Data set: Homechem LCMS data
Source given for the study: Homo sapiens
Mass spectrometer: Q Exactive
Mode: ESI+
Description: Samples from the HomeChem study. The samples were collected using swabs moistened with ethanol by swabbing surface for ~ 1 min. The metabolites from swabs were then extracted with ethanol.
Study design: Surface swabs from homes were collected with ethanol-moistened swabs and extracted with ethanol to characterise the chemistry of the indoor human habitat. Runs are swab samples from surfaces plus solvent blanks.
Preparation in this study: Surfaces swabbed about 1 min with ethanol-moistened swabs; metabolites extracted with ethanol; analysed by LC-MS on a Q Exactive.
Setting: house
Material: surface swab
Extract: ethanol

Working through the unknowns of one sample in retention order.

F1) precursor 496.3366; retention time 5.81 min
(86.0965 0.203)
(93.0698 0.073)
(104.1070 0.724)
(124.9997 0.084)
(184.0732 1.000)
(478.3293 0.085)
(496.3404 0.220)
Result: Low-mass fragments fit 104.1070 C5H14NO+, 93.0698 C7H9+, 86.0965 C5H12N+. Often a marker: 104.1070 (choline); isomers are possible. No confident formula. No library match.

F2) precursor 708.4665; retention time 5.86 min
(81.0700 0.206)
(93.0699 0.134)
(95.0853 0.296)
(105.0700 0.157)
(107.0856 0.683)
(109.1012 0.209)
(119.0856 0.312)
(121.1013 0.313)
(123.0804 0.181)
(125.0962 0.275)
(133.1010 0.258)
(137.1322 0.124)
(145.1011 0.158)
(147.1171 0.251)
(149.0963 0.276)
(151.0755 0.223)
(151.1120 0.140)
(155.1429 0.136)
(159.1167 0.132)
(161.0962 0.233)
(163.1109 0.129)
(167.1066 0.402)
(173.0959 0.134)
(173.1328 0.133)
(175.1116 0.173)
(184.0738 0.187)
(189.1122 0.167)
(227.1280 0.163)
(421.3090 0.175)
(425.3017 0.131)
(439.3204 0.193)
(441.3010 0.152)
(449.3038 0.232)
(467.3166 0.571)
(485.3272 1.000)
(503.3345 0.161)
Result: Low-mass fragments fit 173.1328 C13H17+, 159.1167 C12H15+, 155.1429 C10H19O+, 151.1120 C10H15O+, 151.0755 C9H11O2+, 149.0963 C10H13O+, 147.1171 C11H15+, 145.1011 C11H13+, 137.1322 C10H17+, 119.0856 C9H11+, 109.1012 C8H13+, 107.0856 C8H11+, 105.0700 C8H9+, 95.0853 C7H11+, 93.0699 C7H9+, 81.0700 C6H9+. No confident formula. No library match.

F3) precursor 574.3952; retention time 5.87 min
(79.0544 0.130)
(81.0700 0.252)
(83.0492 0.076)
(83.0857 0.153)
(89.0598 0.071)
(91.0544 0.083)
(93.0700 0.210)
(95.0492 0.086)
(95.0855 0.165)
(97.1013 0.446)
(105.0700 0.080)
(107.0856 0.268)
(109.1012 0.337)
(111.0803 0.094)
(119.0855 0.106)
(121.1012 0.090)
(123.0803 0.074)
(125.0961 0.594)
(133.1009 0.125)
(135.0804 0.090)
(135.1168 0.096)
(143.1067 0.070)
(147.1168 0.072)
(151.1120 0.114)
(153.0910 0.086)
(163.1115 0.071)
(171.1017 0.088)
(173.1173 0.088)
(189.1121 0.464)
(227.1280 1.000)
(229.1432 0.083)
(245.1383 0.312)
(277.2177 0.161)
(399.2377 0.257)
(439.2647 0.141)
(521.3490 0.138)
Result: Tentative formulas, best first: C30H56NO9+, score 0.80. Under C30H56NO9+: fragments: 521.3490 C30H49O7+, 399.2377 C21H35O7+, 245.1383 C12H21O5+, 229.1432 C12H21O4+, 227.1280 C12H19O4+, 189.1121 C9H17O4+, 173.1173 C9H17O3+, 171.1017 C9H15O3+, 163.1115 C11H15O+, 153.0910 C9H13O2+, 151.1120 C10H15O+, 147.1168 C11H15+, 143.1067 C8H15O2+, 135.1168 C10H15+, 119.0855 C9H11+, 111.0803 C7H11O+, 109.1012 C8H13+, 107.0856 C8H11+, 105.0700 C8H9+, 97.1013 C7H13+, 95.0855 C7H11+, 95.0492 C6H7O+, 93.0700 C7H9+, 91.0544 C7H7+, 89.0598 C4H9O2+, 83.0857 C6H11+, 83.0492 C5H7O+, 81.0700 C6H9+, 79.0544 C6H7+. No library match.

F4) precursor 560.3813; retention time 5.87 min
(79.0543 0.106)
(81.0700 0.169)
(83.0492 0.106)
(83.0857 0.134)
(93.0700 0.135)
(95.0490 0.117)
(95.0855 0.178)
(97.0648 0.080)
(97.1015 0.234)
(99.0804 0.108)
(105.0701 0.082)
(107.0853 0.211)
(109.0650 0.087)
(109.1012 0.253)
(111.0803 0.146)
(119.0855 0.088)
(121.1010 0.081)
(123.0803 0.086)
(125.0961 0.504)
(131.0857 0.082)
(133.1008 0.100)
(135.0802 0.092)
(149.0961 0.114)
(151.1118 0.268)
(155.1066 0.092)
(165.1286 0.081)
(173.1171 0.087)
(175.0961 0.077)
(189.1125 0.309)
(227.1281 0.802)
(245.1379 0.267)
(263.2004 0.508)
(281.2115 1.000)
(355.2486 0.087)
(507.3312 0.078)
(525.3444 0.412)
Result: Tentative composition C29H54NO9+.
Peak formulas, by exact mass: 507.3312: C29H47O7+ (2 H2O + NH3 lost) | 355.2486: C20H35O5+ | 281.2115: C17H29O3+ | 263.2004: C17H27O2+ | 245.1379: C12H21O5+ | 227.1281: C12H19O4+ | 189.1125: C9H17O4+ | 175.0961: C8H15O4+ | 173.1171: C9H17O3+ | 155.1066: C9H15O2+ | 151.1118: C10H15O+ | 149.0961: C10H13O+ | 131.0857: C10H11+ | 119.0855: C9H11+ | 111.0803: C7H11O+ | 109.1012: C8H13+ | 109.0650: C7H9O+ | 107.0853: C8H11+ | 105.0701: C8H9+ | 99.0804: C6H11O+ | 97.1015: C7H13+ | 97.0648: C6H9O+ | 95.0855: C7H11+ | 95.0490: C6H7O+ | 93.0700: C7H9+ | 83.0857: C6H11+ | 83.0492: C5H7O+ | 81.0700: C6H9+ | 79.0543: C6H7+

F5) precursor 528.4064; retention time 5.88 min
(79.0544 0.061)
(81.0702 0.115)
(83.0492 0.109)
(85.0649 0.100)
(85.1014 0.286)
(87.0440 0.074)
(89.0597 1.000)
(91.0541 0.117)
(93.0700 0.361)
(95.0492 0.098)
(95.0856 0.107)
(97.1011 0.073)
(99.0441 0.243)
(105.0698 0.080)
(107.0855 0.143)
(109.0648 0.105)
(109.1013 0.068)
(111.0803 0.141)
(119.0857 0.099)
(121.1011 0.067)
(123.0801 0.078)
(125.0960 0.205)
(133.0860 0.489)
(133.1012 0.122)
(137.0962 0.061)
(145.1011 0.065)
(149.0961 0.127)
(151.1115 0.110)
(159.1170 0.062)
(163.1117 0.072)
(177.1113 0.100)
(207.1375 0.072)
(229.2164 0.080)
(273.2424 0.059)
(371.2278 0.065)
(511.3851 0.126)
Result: Low-mass fragments fit 163.1117 C11H15O+, 159.1170 C12H15+, 151.1115 C10H15O+, 149.0961 C10H13O+, 145.1011 C11H13+, 137.0962 C9H13O+, 119.0857 C9H11+, 111.0803 C7H11O+, 109.1013 C8H13+, 109.0648 C7H9O+, 107.0855 C8H11+, 105.0698 C8H9+, 99.0441 C5H7O2+, 97.1011 C7H13+, 95.0856 C7H11+, 95.0492 C6H7O+, 93.0700 C7H9+, 91.0541 C7H7+, 89.0597 C4H9O2+, 87.0440 C4H7O2+, 85.1014 C6H13+, 85.0649 C5H9O+, 83.0492 C5H7O+, 81.0702 C6H9+, 79.0544 C6H7+. Often a marker: 89.0597 (polyethylene glycol unit); isomers are possible. No confident formula. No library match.

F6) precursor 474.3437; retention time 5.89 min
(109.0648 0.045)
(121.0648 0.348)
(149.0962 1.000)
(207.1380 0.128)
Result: Low-mass fragments fit 149.0962 C10H13O+, 121.0648 C8H9O+. Tentative formulas, best first: C25H48NO7+, score 0.23. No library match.

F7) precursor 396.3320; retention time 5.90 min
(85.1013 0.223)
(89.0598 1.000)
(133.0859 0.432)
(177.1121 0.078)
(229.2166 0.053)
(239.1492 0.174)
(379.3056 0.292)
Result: [M+NH4]+ of C20H42O6; a weak lead is 2-[2-[2-[2-(2-decoxyethoxy)ethoxy]ethoxy]ethoxy]ethanol, CCCCCCCCCCOCCOCCOCCOCCOCCO or something close to it. Estimated probability 0.51.
Peak formulas, by exact mass: 379.3056: C20H43O6+ (NH3 lost) | 239.1492: C10H23O6+ | 177.1121: C8H17O4+ | 89.0598: C4H9O2+ | 85.1013: C6H13+
Possible structures for C20H42O6 [M+NH4]+ (probability): 2-[2-[2-[2-(2-decoxyethoxy)ethoxy]ethoxy]ethoxy]ethanol, CCCCCCCCCCOCCOCCOCCOCCOCCO (0.51) | CCCCC(C)CCCCOCCOCCOCCOCCOCCO (0.06) | CCCCCCC(C)CCOCCOCCOCCOCCOCCO (0.05) | CC(C)CCCCCCCOCCOCCOCCOCCOCCO (0.04) | CCCCCC(C)CCCOCCOCCOCCOCCOCCO (0.04) | not listed (0.30)

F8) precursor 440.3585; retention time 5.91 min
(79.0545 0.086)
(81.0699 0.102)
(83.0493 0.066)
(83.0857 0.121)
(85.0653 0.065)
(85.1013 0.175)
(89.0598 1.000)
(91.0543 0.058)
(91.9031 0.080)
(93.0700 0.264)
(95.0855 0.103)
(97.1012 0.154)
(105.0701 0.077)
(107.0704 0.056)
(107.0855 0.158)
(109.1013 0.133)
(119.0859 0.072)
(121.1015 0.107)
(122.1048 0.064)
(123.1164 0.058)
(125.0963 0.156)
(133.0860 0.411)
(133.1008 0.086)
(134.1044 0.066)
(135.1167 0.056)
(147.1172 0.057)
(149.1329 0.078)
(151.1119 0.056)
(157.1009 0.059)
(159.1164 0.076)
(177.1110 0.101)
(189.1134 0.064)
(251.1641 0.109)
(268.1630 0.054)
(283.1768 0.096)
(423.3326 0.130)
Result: C22H50NO7+; most likely C22H46O7 as [M+NH4]+. No structure assigned. This scan alone may not settle the call. Estimated probability 0.93.
Peak formulas, by exact mass: 423.3326: C22H47O7+ (NH3 lost) | 159.1164: C12H15+ | 157.1009: C12H13+ | 151.1119: C10H15O+ | 149.1329: C11H17+ | 147.1172: C11H15+ | 135.1167: C10H15+ | 123.1164: C9H15+ | 119.0859: C9H11+ | 109.1013: C8H13+ | 107.0855: C8H11+ | 107.0704: C4H11O3+ | 105.0701: C8H9+ | 97.1012: C7H13+ | 95.0855: C7H11+ | 93.0700: C7H9+ | 91.0543: C7H7+ | 89.0598: C4H9O2+ | 85.1013: C6H13+ | 85.0653: C5H9O+ | 83.0857: C6H11+ | 83.0493: C5H7O+ | 81.0699: C6H9+ | 79.0545: C6H7+
Possible structures for C22H46O7 [M+NH4]+ (probability): CCCCCCCCCCOCCOCCOCCOCCOCCOCCO (0.41) | CC(C)CCCCCCCOCCOCCOCCOCCOCCOCCO (0.05) | not listed (0.54)

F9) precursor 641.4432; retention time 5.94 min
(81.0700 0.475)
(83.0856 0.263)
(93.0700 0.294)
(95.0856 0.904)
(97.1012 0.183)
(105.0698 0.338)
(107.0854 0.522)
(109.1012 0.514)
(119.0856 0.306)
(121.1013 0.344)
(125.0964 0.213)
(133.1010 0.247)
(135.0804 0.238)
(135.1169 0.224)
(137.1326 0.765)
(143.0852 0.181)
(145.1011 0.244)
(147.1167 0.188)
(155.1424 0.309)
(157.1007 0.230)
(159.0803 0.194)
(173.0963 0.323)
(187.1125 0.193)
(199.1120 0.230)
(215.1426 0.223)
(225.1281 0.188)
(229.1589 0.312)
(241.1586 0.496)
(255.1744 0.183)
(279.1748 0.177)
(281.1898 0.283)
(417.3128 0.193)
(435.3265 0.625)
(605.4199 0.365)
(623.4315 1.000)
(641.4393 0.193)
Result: Tentative composition C39H61O7+. This ion alone may not settle the call. Estimated probability 0.70.
Peak formulas, by exact mass: 641.4393: C39H61O7+ precursor | 623.4315: C39H59O6+ (H2O lost) | 605.4199: C39H57O5+ (2 H2O lost) | 435.3265: C30H43O2+ | 281.1898: C20H25O+ | 279.1748: C20H23O+ | 255.1744: C18H23O+ | 241.1586: C17H21O+ | 229.1589: C16H21O+ | 225.1281: C16H17O+ | 215.1426: C15H19O+ | 199.1120: C14H15O+ | 187.1125: C13H15O+ | 173.0963: C12H13O+ | 159.0803: C11H11O+ | 157.1007: C12H13+ | 155.1424: C10H19O+ | 147.1167: C11H15+ | 145.1011: C11H13+ | 143.0852: C11H11+ | 137.1326: C10H17+ | 135.1169: C10H15+ | 119.0856: C9H11+ | 109.1012: C8H13+ | 107.0854: C8H11+ | 105.0698: C8H9+ | 97.1012: C7H13+ | 95.0856: C7H11+ | 93.0700: C7H9+ | 83.0856: C6H11+ | 81.0700: C6H9+

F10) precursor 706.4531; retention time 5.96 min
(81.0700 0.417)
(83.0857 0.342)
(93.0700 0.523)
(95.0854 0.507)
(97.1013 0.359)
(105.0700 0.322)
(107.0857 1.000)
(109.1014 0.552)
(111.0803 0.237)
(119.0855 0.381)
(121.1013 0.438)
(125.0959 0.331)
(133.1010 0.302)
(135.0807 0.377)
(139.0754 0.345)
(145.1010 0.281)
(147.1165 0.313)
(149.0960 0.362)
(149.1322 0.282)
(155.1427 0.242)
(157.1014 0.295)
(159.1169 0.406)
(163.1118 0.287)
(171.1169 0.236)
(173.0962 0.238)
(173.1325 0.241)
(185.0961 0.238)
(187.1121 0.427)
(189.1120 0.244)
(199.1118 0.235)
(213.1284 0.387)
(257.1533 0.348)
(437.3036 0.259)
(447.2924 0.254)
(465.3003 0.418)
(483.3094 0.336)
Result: Low-mass fragments fit 173.1325 C13H17+, 171.1169 C13H15+, 163.1118 C11H15O+, 159.1169 C12H15+, 157.1014 C12H13+, 155.1427 C10H19O+, 149.1322 C11H17+, 149.0960 C10H13O+, 147.1165 C11H15+, 145.1010 C11H13+, 119.0855 C9H11+, 111.0803 C7H11O+, 109.1014 C8H13+, 107.0857 C8H11+, 105.0700 C8H9+, 97.1013 C7H13+, 95.0854 C7H11+, 93.0700 C7H9+, 83.0857 C6H11+, 81.0700 C6H9+. No confident formula. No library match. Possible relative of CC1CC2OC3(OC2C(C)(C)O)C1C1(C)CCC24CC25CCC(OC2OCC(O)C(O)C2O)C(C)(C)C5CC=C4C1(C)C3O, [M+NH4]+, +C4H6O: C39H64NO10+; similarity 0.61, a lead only.

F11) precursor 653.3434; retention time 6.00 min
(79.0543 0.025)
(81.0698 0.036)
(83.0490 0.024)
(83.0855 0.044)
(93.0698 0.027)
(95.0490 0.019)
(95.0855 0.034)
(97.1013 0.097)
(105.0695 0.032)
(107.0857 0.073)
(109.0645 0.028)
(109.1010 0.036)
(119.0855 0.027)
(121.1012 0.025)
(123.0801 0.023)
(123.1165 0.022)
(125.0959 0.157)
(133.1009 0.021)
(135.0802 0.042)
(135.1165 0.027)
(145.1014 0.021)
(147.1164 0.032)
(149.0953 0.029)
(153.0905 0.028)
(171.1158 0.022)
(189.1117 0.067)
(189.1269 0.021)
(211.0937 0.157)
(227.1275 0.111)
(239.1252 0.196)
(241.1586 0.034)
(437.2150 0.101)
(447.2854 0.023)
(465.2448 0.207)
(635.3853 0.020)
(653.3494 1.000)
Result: Low-mass fragments fit 147.1164 C11H15+, 145.1014 C11H13+, 135.1165 C10H15+, 123.1165 C9H15+, 119.0855 C9H11+, 109.1010 C8H13+, 109.0645 C7H9O+, 107.0857 C8H11+, 105.0695 C8H9+, 97.1013 C7H13+, 95.0855 C7H11+, 95.0490 C6H7O+, 93.0698 C7H9+, 83.0855 C6H11+, 83.0490 C5H7O+, 81.0698 C6H9+, 79.0543 C6H7+. No confident formula. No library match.

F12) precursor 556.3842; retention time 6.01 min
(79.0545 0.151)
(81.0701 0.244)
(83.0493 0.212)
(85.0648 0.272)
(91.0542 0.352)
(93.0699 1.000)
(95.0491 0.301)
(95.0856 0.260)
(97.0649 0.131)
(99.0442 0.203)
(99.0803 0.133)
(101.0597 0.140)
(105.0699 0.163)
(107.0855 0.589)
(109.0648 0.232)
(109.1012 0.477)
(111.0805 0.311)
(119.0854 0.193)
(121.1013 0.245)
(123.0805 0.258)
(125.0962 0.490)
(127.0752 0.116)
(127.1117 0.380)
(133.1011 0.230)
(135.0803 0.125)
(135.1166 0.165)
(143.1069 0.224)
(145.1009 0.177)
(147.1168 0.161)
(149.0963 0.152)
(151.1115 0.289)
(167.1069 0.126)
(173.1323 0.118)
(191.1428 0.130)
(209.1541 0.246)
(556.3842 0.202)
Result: Tentative composition C30H54NO8+. This ion alone may not settle the call. Estimated probability 0.72.
Peak formulas, by exact mass: 556.3842: C30H54NO8+ precursor | 209.1541: C13H21O2+ | 191.1428: C13H19O+ | 173.1323: C13H17+ | 167.1069: C10H15O2+ | 151.1115: C10H15O+ | 149.0963: C10H13O+ | 147.1168: C11H15+ | 145.1009: C11H13+ | 143.1069: C8H15O2+ | 135.1166: C10H15+ | 127.1117: C8H15O+ | 127.0752: C7H11O2+ | 119.0854: C9H11+ | 111.0805: C7H11O+ | 109.1012: C8H13+ | 109.0648: C7H9O+ | 107.0855: C8H11+ | 105.0699: C8H9+ | 101.0597: C5H9O2+ | 99.0803: C6H11O+ | 99.0442: C5H7O2+ | 97.0649: C6H9O+ | 95.0856: C7H11+ | 95.0491: C6H7O+ | 93.0699: C7H9+ | 91.0542: C7H7+ | 85.0648: C5H9O+ | 83.0493: C5H7O+ | 81.0701: C6H9+ | 79.0545: C6H7+

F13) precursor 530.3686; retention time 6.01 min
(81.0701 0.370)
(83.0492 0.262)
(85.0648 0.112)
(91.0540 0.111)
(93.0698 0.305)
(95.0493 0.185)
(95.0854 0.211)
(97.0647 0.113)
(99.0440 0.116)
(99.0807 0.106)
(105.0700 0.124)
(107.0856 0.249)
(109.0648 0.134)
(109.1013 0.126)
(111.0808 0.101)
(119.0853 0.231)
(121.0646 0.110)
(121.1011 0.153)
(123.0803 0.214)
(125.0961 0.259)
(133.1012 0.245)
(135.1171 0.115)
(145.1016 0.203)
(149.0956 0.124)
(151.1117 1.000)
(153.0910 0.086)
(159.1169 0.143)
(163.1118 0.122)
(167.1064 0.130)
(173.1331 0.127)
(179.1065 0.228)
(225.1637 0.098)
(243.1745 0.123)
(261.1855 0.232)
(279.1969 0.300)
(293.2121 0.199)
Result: Tentative formulas, best first: C28H52NO8+, score 0.78. Under C28H52NO8+: main product ions: 293.2121 C18H29O3+, 261.1855 C17H25O2+, 243.1745 C17H23O+, 225.1637 C17H21+, 179.1065 C11H15O2+, 173.1331 C13H17+, 167.1064 C10H15O2+, 163.1118 C11H15O+, 159.1169 C12H15+, 153.0910 C9H13O2+, 151.1117 C10H15O+, 149.0956 C10H13O+, 145.1016 C11H13+, 135.1171 C10H15+, 121.0646 C8H9O+, 119.0853 C9H11+, 111.0808 C7H11O+, 109.1013 C8H13+, 109.0648 C7H9O+, 107.0856 C8H11+, 105.0700 C8H9+, 99.0807 C6H11O+, 99.0440 C5H7O2+, 97.0647 C6H9O+, 95.0854 C7H11+, 95.0493 C6H7O+, 93.0698 C7H9+, 91.0540 C7H7+, 85.0648 C5H9O+, 83.0492 C5H7O+, 81.0701 C6H9+. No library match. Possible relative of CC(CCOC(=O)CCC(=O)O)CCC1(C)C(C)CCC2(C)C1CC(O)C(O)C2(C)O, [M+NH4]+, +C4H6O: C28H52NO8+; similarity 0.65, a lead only.

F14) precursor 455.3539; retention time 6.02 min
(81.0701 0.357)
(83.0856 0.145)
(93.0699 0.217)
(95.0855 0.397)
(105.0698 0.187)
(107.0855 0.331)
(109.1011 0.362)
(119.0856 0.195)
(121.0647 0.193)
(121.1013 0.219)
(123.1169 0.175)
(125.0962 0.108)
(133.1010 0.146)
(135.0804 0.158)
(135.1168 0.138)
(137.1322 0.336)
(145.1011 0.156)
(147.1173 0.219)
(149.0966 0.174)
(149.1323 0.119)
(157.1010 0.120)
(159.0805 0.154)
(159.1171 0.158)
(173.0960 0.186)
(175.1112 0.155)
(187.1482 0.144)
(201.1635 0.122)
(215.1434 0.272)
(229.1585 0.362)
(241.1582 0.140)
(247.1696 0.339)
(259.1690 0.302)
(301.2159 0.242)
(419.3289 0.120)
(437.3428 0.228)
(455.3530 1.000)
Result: Composition C30H47O3+; not identified further. This scan alone may not settle the call. Estimated probability 0.92.
Peak formulas, by exact mass: 455.3530: C30H47O3+ precursor | 437.3428: C30H45O2+ (H2O lost) | 419.3289: C30H43O+ (2 H2O lost) | 301.2159: C20H29O2+ | 259.1690: C17H23O2+ | 247.1696: C16H23O2+ | 241.1582: C17H21O+ | 229.1585: C16H21O+ | 215.1434: C15H19O+ | 201.1635: C15H21+ | 187.1482: C14H19+ | 175.1112: C12H15O+ | 173.0960: C12H13O+ | 159.1171: C12H15+ | 159.0805: C11H11O+ | 157.1010: C12H13+ | 149.1323: C11H17+ | 149.0966: C10H13O+ | 147.1173: C11H15+ | 145.1011: C11H13+ | 137.1322: C10H17+ | 135.1168: C10H15+ | 123.1169: C9H15+ | 121.0647: C8H9O+ | 119.0856: C9H11+ | 109.1011: C8H13+ | 107.0855: C8H11+ | 105.0698: C8H9+ | 95.0855: C7H11+ | 93.0699: C7H9+ | 83.0856: C6H11+ | 81.0701: C6H9+

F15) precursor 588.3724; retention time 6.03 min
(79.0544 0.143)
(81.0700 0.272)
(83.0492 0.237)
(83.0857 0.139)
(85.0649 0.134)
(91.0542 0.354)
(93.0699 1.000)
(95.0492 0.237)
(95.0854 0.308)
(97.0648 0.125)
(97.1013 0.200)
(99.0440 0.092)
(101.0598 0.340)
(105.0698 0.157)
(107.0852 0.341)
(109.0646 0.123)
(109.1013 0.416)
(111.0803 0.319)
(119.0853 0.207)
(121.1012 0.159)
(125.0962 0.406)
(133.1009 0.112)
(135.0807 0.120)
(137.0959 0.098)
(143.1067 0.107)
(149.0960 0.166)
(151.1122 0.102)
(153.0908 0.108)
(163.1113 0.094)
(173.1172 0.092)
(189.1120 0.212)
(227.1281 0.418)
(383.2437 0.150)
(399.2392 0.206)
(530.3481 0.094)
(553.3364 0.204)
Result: Tentative composition C30H54NO10+. This ion alone may not settle the call. Estimated probability 0.58.
Peak formulas, by exact mass: 553.3364: C30H49O9+ (H2O + NH3 lost) | 399.2392: C21H35O7+ | 383.2437: C21H35O6+ | 227.1281: C12H19O4+ | 189.1120: C9H17O4+ | 173.1172: C9H17O3+ | 163.1113: C11H15O+ | 153.0908: C9H13O2+ | 151.1122: C10H15O+ | 149.0960: C10H13O+ | 143.1067: C8H15O2+ | 137.0959: C9H13O+ | 119.0853: C9H11+ | 111.0803: C7H11O+ | 109.1013: C8H13+ | 109.0646: C7H9O+ | 107.0852: C8H11+ | 105.0698: C8H9+ | 101.0598: C5H9O2+ | 99.0440: C5H7O2+ | 97.1013: C7H13+ | 97.0648: C6H9O+ | 95.0854: C7H11+ | 95.0492: C6H7O+ | 93.0699: C7H9+ | 91.0542: C7H7+ | 85.0649: C5H9O+ | 83.0857: C6H11+ | 83.0492: C5H7O+ | 81.0700: C6H9+ | 79.0544: C6H7+

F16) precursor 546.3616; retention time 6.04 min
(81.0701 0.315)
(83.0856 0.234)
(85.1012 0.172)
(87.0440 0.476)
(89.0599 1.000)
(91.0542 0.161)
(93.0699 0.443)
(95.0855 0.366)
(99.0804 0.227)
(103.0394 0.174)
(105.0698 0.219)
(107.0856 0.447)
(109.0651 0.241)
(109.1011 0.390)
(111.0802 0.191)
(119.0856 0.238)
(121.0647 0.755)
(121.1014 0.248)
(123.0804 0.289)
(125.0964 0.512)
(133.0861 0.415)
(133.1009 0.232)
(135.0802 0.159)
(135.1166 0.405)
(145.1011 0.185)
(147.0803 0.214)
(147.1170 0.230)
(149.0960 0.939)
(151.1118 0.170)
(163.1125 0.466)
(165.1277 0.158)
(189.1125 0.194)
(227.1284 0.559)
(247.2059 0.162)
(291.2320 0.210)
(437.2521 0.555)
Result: Tentative composition C28H52NO9+. This scan alone may not settle the call. Estimated probability 0.73.
Peak formulas, by exact mass: 291.2320: C19H31O2+ | 247.2059: C17H27O+ | 227.1284: C12H19O4+ | 189.1125: C9H17O4+ | 165.1277: C11H17O+ | 163.1125: C11H15O+ | 151.1118: C10H15O+ | 149.0960: C10H13O+ | 147.1170: C11H15+ | 147.0803: C10H11O+ | 145.1011: C11H13+ | 135.1166: C10H15+ | 121.0647: C8H9O+ | 119.0856: C9H11+ | 111.0802: C7H11O+ | 109.1011: C8H13+ | 109.0651: C7H9O+ | 107.0856: C8H11+ | 105.0698: C8H9+ | 103.0394: C4H7O3+ | 99.0804: C6H11O+ | 95.0855: C7H11+ | 93.0699: C7H9+ | 91.0542: C7H7+ | 89.0599: C4H9O2+ | 87.0440: C4H7O2+ | 85.1012: C6H13+ | 83.0856: C6H11+ | 81.0701: C6H9+
Possible structures for C28H48O9 [M+NH4]+ (probability): CC(C)(C)CC(C)(C)c1ccc(OCCOCCOCCOCCOCCOCCOCC(=O)O)cc1 (in silico) (0.14) | CCCCCCCCc1ccc(OCCOCCOCCOCCOCCOCCOCC(=O)O)cc1 (0.04) | not listed (0.82)
